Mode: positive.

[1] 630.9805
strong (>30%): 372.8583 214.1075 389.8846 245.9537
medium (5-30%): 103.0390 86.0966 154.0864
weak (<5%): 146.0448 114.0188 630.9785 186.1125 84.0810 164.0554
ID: Low-mass fragments fit 154.0864 C8H12NO2+, 103.0390 C4H7O3+, 86.0966 C5H12N+. Formula: undetermined. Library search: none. tR 541 s.

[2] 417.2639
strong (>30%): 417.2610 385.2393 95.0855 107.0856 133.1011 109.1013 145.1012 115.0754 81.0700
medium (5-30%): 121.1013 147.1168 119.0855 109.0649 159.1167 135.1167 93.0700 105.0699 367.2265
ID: Low-mass fragments fit 133.1011 C10H13+, 107.0856 C8H11+, 95.0855 C7H11+. Formula: undetermined. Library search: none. tR 650 s.

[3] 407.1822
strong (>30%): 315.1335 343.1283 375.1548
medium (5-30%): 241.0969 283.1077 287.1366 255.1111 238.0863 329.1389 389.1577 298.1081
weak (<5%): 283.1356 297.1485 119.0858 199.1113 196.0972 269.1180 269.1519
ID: Mass differences fit CH4O to 375.1548. Ranked ion formulas (unconfirmed): C20H27N2O7+, score 0.10. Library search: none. tR 390 s.

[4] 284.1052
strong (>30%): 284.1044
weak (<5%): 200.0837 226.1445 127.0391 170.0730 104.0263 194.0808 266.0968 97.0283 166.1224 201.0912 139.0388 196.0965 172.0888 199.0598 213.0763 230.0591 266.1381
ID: Reads as calcium adduct ion (CaC11H20N2O4+). tR 42 s.

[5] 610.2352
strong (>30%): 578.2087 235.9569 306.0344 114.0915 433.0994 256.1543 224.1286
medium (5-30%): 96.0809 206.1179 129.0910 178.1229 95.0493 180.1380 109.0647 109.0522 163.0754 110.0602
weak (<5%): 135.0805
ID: Mass differences fit CH4O to 578.2087. Low-mass fragments fit 129.0910 C7H13O2+, 114.0915 C6H12NO+, 96.0809 C6H10N+. Formula: undetermined. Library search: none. tR 458 s.

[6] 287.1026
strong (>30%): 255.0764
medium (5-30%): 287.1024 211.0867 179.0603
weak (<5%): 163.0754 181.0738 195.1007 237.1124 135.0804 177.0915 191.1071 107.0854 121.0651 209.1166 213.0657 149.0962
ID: Mass differences fit CH4O to 255.0764. Ion C15H15N2O4+, likely [M+H]+ of C15H14N2O4; structure open. tR 378 s.
Ranked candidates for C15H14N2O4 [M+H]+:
14% COC(OC)c1nc(C(=O)O)cc2c1[nH]c1ccccc12 (in silico)
86% none of these

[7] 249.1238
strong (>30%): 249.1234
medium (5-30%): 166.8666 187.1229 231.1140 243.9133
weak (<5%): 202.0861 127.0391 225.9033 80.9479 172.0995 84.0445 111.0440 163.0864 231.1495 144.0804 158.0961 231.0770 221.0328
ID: Mass differences fit H2O to 231.1140. Low-mass fragments fit 127.0391 C6H7O3+, 111.0440 C6H7O2+, 84.0445 C4H6NO+. Formula: undetermined. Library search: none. tR 42 s.

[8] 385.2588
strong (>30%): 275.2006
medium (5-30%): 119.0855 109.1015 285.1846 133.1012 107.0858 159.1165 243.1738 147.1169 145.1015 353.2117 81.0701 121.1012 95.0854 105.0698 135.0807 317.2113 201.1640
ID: Ion C21H37O6+, likely [M+H]+ of C21H36O6; structure open. tR 629 s.

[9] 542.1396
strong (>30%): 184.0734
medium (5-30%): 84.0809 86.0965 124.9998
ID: Low-mass fragments fit 86.0965 C5H12N+, 84.0809 C5H10N+. Formula: undetermined. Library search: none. tR 581 s.

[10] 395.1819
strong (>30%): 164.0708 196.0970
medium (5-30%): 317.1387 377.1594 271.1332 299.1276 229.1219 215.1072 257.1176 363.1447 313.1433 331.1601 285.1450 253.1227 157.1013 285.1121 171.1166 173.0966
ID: Low-mass fragments fit 171.1166 C13H15+, 157.1013 C12H13+. Ranked ion formulas (unconfirmed): C19H27N2O7+, score 0.29. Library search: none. tR 362 s.

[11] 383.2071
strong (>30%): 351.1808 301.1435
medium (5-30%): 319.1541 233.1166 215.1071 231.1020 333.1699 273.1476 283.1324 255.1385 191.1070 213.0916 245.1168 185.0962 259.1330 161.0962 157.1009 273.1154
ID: Mass differences fit CH4O to 351.1808. Tentative composition C20H31O7+. Class: Prenol lipids. tR 459 s.
Ranked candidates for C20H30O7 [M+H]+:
38% T2 Triol, CC1=CC2OC3C(O)C(O)C(C)(C2(CO)CC1OC(=O)CC(C)C)C31CO1
62% none of these

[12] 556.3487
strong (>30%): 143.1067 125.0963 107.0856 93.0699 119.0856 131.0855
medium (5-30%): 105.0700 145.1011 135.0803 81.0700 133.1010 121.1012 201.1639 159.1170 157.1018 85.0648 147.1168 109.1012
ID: Ion C29H50NO9+, likely [M+NH4]+ of C29H46O9; structure open. tR 606 s.

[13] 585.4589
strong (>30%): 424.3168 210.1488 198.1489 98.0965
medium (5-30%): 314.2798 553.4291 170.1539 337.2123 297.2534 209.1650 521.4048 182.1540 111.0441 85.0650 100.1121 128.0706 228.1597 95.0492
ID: Low-mass fragments fit 170.1539 C10H20NO+, 111.0441 C6H7O2+, 98.0965 C6H12N+. Ranked ion formulas (unconfirmed): C31H61N4O6+, score 0.57. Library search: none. tR 448 s.

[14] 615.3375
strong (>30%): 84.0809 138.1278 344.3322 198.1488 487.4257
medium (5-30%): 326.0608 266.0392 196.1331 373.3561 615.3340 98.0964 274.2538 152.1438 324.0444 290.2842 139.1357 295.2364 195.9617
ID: Low-mass fragments fit 138.1278 C9H16N+, 98.0964 C6H12N+, 84.0809 C5H10N+. Formula: undetermined. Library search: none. tR 525 s.

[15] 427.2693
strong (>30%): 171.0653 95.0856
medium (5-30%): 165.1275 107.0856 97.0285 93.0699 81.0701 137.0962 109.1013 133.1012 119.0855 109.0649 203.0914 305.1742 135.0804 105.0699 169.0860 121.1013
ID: Ion C23H39O7+, likely [M+H]+ of C23H38O7; structure open. tR 615 s.

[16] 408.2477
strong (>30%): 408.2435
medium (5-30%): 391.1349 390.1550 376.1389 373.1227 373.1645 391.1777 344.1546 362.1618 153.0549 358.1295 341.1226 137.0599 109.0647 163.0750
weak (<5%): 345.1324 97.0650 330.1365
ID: Low-mass fragments fit 153.0549 C8H9O3+, 109.0647 C7H9O+, 97.0650 C6H9O+. Formula: undetermined. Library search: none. tR 289 s.

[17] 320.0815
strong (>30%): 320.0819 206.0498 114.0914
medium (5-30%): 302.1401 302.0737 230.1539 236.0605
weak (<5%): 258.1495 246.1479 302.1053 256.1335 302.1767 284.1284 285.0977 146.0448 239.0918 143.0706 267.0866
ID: Low-mass fragments fit 114.0914 C6H12NO+. Ranked ion formulas (unconfirmed): C12H20NO5P2+, score 0.18. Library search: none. tR 157 s.

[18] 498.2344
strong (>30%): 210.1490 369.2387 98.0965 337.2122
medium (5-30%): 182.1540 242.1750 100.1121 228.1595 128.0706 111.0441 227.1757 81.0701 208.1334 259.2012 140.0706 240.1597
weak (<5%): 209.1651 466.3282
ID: Tentative composition C24H36NO10+. A better scan would help confirm this. tR 401 s.

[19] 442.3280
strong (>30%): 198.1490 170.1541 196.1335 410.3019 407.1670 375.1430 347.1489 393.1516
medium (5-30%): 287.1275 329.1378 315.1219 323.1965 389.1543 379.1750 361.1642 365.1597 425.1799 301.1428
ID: Mass differences fit CH4O to 410.3019. Tentative composition C23H44N3O5+. tR 416 s.

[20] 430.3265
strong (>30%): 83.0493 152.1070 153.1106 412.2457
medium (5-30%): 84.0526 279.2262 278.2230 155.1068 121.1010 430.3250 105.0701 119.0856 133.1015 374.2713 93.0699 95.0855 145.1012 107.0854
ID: Low-mass fragments fit 155.1068 C9H15O2+, 152.1070 C9H14NO+, 83.0493 C5H7O+. Formula: undetermined. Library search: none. tR 587 s.

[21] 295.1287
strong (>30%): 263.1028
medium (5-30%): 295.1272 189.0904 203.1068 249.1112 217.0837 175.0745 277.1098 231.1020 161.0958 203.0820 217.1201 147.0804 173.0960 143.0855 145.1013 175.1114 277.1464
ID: Mass differences fit CH4O to 263.1028. Tentative composition C14H19N2O5+. tR 271 s.

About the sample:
Source given for the study: environmental samples
Mass spectrometer: Q Exactive
This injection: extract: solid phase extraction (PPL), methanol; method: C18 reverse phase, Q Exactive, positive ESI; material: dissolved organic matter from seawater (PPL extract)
Dataset: Lab ETNP 2017 and 2018
Keywords: DOM, marine metabolomes
MassIVE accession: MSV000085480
